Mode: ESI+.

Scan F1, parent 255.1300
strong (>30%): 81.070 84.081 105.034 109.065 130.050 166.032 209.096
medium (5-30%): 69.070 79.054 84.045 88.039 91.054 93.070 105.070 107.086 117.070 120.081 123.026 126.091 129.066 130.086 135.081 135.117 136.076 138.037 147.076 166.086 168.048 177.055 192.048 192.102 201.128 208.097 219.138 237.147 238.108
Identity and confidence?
By mass alone: 147.076 C5H11N2O3+, 130.050 C5H8NO3+, 129.066 C5H9N2O2+, 88.039 C3H6NO2+, 84.081 C5H10N+, 84.045 C4H6NO+, 81.070 C6H9+, 69.070 C5H9+. Commonly read as 84.081 (lysine or pipecolate immonium), 84.045 (glutamate or glutamine fragment), though other structures fit. No formula scored well. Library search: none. RT = 1.8 min

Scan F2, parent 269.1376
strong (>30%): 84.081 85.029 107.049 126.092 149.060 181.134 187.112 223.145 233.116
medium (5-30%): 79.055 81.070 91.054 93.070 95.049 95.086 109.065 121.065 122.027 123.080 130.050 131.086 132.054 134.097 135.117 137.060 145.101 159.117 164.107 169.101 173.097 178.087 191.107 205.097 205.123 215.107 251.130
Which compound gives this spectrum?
Losses from the precursor: 2 H2O to 233.116, 3 H2O to 215.107, CH2O2 + H2O to 205.123, C6H10O4 to 123.080. By mass alone: 169.101 C13H13+, 159.117 C12H15+, 145.101 C11H13+, 135.117 C10H15+, 134.097 C9H12N+, 131.086 C10H11+, 95.086 C7H11+, 93.070 C7H9+, 91.054 C7H7+, 85.029 C4H5O2+, 84.081 C5H10N+, 81.070 C6H9+, 79.055 C6H7+. Commonly read as 91.054 (benzyl or tropylium), 84.081 (lysine or pipecolate immonium), though other structures fit. No formula scored well. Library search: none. RT = 1.8 min

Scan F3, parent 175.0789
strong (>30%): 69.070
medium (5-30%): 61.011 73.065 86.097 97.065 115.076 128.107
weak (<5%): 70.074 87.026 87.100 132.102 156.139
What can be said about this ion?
By mass alone: 73.065 C4H9O+, 69.070 C5H9+. No formula scored well. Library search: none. RT = 1.9 min

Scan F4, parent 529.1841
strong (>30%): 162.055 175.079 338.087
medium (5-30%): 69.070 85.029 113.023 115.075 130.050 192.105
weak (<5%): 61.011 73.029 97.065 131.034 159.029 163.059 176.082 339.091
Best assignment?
By mass alone: 130.050 C5H8NO3+, 113.023 C5H5O3+, 85.029 C4H5O2+, 69.070 C5H9+. Tentative formulas, best first: C23H33N2O10S+, score 0.11. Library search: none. RT = 1.9 min

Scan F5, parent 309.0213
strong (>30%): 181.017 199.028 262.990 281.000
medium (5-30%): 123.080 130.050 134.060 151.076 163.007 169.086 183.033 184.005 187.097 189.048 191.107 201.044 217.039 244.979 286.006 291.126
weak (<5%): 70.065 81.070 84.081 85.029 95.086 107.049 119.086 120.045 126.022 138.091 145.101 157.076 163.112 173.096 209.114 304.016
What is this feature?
Likely calcium adduct ion: CaC11H13N2O4S+. (p = 0.67). RT = 1.9 min

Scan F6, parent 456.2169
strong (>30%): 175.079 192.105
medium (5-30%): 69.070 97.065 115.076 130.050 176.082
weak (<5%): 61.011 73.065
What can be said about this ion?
By mass alone: 130.050 C5H8NO3+, 69.070 C5H9+. Tentative formulas, best first: C21H34N3O6S+, score 0.33. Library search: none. RT = 1.9 min

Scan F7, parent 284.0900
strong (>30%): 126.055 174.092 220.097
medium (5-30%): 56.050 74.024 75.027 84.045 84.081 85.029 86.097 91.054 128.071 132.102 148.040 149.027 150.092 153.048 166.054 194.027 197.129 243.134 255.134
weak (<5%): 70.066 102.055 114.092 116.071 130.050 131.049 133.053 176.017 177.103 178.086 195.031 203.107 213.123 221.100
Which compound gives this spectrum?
By mass alone: 91.054 C7H7+, 86.097 C5H12N+, 85.029 C4H5O2+, 84.081 C5H10N+, 84.045 C4H6NO+, 74.024 C2H4NO2+, 56.050 C3H6N+. Commonly read as 91.054 (benzyl or tropylium), though other structures fit. No formula scored well. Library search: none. RT = 1.9 min

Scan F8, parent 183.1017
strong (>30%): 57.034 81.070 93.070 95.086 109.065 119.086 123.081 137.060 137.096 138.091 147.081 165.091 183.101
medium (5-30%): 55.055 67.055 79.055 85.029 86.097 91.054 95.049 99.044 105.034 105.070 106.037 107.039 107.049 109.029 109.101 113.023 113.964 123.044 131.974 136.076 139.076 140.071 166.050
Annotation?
Losses from the precursor: CH2O2 to 137.096, C2H6O to 137.060, C2H4O2 to 123.081, CH2O2 + H2O to 119.086. By mass alone: 119.086 C9H11+, 113.023 C5H5O3+, 109.101 C8H13+, 105.070 C8H9+, 95.086 C7H11+, 93.070 C7H9+, 91.054 C7H7+, 85.029 C4H5O2+, 81.070 C6H9+, 79.055 C6H7+, 67.055 C5H7+, 57.034 C3H5O+, 55.055 C4H7+. Commonly read as 91.054 (benzyl or tropylium), though other structures fit. No formula scored well. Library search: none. RT = 1.9 min

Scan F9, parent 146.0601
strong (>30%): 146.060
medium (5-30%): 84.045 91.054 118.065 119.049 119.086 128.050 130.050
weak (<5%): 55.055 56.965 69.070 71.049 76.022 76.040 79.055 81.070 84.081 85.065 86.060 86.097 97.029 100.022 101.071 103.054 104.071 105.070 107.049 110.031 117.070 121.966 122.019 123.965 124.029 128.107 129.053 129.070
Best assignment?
The ion is C9H8NO+. RT = 1.9 min

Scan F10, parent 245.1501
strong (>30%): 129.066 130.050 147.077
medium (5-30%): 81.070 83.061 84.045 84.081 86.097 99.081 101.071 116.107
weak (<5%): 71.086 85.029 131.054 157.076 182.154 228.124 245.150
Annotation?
[M+H]+ of C11H20N2O4; best candidate, uncertain: isocaproylglutamine, CC(C)CCC(=O)NC(CCC(N)=O)C(=O)O. Likely class: Carboxylic acids and derivatives. (p = 0.60). RT = 1.9 min.
Peaks:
  81.070 = C6H9+
  83.061 = C4H7N2+
  84.045 = C4H6NO+
  84.081 = C5H10N+
  86.097 = C5H12N+
  99.081 = C6H11O+
  101.071 = C4H9N2O+
  116.107 = C6H14NO+
  129.066 = C5H9N2O2+
  130.050 = C5H8NO3+
  147.077 = C5H11N2O3+ (C6H10O lost)
  245.150 = precursor
Possible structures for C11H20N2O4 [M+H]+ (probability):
  isocaproylglutamine, CC(C)CCC(=O)NC(CCC(N)=O)C(=O)O, p=0.60
  hexanoylglutamine, CCCCCC(=O)NC(CCC(N)=O)C(=O)O, p=0.17
  something else, p=0.23

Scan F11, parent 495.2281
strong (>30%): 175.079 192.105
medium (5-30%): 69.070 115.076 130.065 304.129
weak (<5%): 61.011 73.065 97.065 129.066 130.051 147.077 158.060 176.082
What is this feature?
By mass alone: 130.065 C9H8N+, 69.070 C5H9+. Commonly read as 130.065 (indole methylene), though other structures fit. No formula scored well. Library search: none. RT = 1.9 min

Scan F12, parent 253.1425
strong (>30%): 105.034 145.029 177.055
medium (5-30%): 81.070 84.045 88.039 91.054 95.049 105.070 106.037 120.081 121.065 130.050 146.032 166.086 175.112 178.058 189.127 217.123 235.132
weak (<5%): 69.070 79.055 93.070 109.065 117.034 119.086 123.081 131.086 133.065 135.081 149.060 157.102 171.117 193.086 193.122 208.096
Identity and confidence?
By mass alone: 120.081 C8H10N+, 105.070 C8H9+, 91.054 C7H7+, 88.039 C3H6NO2+, 81.070 C6H9+. Tentative formulas, best first: C14H21O4+, score 0.27. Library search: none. RT = 1.9 min

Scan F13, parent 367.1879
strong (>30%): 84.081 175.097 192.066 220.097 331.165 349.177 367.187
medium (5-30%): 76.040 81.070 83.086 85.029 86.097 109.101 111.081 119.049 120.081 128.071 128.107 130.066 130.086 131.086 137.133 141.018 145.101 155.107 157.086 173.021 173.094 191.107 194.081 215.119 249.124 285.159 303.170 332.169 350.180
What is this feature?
Tentative composition C18H27N2O6+. (p = 0.75). RT = 1.9 min.
Peaks:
  76.040 = C2H6NO2+
  81.070 = C6H9+
  83.086 = C6H11+
  84.081 = C5H10N+
  85.029 = C4H5O2+
  86.097 = C5H12N+
  109.101 = C8H13+
  111.081 = C7H11O+
  119.049 = C8H7O+
  120.081 = C8H10N+
  128.071 = C6H10NO2+
  128.107 = C7H14NO+
  130.066 = C9H8N+
  130.086 = C6H12NO2+
  131.086 = C10H11+
  137.133 = C10H17+
  141.018 = C6H5O4+
  145.101 = C11H13+
  155.107 = C9H15O2+
  157.086 = C8H13O3+
  173.021 = C5H5N2O5+
  175.097 = C8H15O4+
  191.107 = C12H15O2+
  192.066 = C10H10NO3+
  194.081 = C10H12NO3+
  215.119 = C13H15N2O+
  220.097 = C12H14NO3+
  249.124 = C13H17N2O3+
  285.159 = C17H21N2O2+ (CH6O4 lost)
  303.170 = C17H23N2O3+ (CH2O2 + H2O lost)
  331.165 = C18H23N2O4+ (2 H2O lost)
  349.177 = C18H25N2O5+ (H2O lost)
  367.187 = precursor

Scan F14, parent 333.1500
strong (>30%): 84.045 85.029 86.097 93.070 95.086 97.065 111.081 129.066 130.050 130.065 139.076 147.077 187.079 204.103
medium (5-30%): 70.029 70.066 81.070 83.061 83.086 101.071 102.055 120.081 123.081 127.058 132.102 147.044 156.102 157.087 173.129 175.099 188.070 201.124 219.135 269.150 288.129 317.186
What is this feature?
Losses from the precursor: CH3NO to 288.129. By mass alone: 157.087 C8H13O3+, 156.102 C8H14NO2+, 130.065 C9H8N+, 130.050 C5H8NO3+, 129.066 C5H9N2O2+, 120.081 C8H10N+, 102.055 C4H8NO2+, 101.071 C4H9N2O+, 95.086 C7H11+, 93.070 C7H9+, 86.097 C5H12N+, 85.029 C4H5O2+, 84.045 C4H6NO+, 83.086 C6H11+, 83.061 C4H7N2+, 81.070 C6H9+, 70.066 C4H8N+, 70.029 C3H4NO+. Commonly read as 130.065 (indole methylene), 86.097 (leucine or isoleucine immonium), 84.045 (glutamate or glutamine fragment), though other structures fit. No formula scored well. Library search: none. RT = 1.9 min

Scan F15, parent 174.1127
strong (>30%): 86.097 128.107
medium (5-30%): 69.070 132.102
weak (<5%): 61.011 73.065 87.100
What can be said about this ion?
[M+H]+ of C8H15NO3; a weak lead is N-acetyl-l-leucine, CC(=O)NC(CC(C)C)C(=O)O or something close to it. Likely class: Carboxylic acids and derivatives. (p = 0.63). RT = 1.9 min.
Peaks:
  69.070 = C5H9+
  86.097 = C5H12N+ (C3H4O3 lost)
  128.107 = C7H14NO+ (CH2O2 lost)
  132.102 = C6H14NO2+ (C2H2O lost)
Possible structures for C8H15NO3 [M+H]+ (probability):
  N-acetyl-l-leucine, CC(=O)NC(CC(C)C)C(=O)O, p=0.63
  N-Acetyl-allo-isoleucine, CCC(C)C(NC(C)=O)C(=O)O, p=0.06
  N-acetyl-d-norleucine, CCCCC(NC(C)=O)C(=O)O, p=0.06
  something else, p=0.25

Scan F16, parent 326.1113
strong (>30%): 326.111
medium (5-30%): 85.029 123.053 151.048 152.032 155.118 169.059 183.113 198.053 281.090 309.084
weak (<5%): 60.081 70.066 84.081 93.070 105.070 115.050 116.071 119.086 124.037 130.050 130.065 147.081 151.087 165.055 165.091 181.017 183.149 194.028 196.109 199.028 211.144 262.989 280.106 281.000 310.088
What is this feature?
Tentative composition C15H17N3NaO4+. (p = 0.56). RT = 1.9 min.
Peaks:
  60.081 = C3H10N+
  70.066 = C4H8N+
  84.081 = C5H10N+
  85.029 = C4H5O2+
  93.070 = C7H9+
  105.070 = C8H9+
  115.050 = C4H7N2O2+
  116.071 = C5H10NO2+
  119.086 = C9H11+
  123.053 = C4H8N2NaO+
  124.037 = C4H7NNaO2+
  130.050 = C5H8NO3+
  130.065 = C9H8N+
  147.081 = C10H11O+
  151.048 = C5H8N2NaO2+
  151.087 = C8H11N2O+
  152.032 = C5H7NNaO3+
  165.055 = C9H9O3+
  165.091 = C10H13O2+
  169.059 = C5H10N2NaO3+
  183.113 = C9H15N2O2+
  198.053 = C10H9NNaO2+
  280.106 = C14H15N3NaO2+ (CH2O2 lost)
  281.090 = C14H14N2NaO3+ (CH3NO lost)
  309.084 = C15H14N2NaO4+ (NH3 lost)
  326.111 = precursor
Possible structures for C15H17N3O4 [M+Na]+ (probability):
  indol-3-ylacetylglutamine, NC(=O)CCC(NC(=O)Cc1c[nH]c2ccccc12)C(=O)O, p=0.35
  something else, p=0.65

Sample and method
Organism or sample type: Homo sapiens
Mass spectrometer: Q Exactive
Clinical group: healthy
Material: urine
Extract: methanol
Method: C18 positive ESI, Q Exactive
Project: Amerindians UrbanizationGradient
Accession: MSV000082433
